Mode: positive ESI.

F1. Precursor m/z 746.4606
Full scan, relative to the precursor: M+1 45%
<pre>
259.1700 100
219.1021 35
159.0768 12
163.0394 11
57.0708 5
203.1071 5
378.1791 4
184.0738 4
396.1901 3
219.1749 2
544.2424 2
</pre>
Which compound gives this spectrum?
Small ions: 159.0768 C6H11N2O3+. Tentative formulas, best first: C40H64N3O10+ (score 0.24, explains 90%). Observed at 5.7 min. CE 27.5.

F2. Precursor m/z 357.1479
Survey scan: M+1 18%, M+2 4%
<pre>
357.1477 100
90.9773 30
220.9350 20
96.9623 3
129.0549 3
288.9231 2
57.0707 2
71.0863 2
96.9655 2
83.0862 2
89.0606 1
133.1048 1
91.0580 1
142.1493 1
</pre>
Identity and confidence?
Ion formula C24H21O3+; adduct and structure open. Possibly formed in the source. Observed at 5.7 min. CE 27.5.

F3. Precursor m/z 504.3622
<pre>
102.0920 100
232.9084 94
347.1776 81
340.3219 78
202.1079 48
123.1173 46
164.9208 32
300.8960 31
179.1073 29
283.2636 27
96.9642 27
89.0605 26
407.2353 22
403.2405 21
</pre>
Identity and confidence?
Small ions: 123.1173 C9H15+, 102.0920 C5H12NO+, 89.0605 C4H9O2+. Often a marker: 89.0605 (polyethylene glycol unit); isomers are possible. The spectrum may be mixed. Observed at 5.7 min. CE 27.5.

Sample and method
Organism: Homo sapiens
Acquired on: Thermo Q Exactive Orbitrap
Study design: Lipid composition of human white adipose tissue from abdominal and gluteal depots was compared in paired samples from healthy donors. Lipids were separated by three-phase extraction into neutral (hexane) and polar (acetonitrile) phases and analysed by LC-MS/MS.
Extract: acetonitrile phase (polar lipids)
Clinical group: healthy
Material: adipose tissue
Sample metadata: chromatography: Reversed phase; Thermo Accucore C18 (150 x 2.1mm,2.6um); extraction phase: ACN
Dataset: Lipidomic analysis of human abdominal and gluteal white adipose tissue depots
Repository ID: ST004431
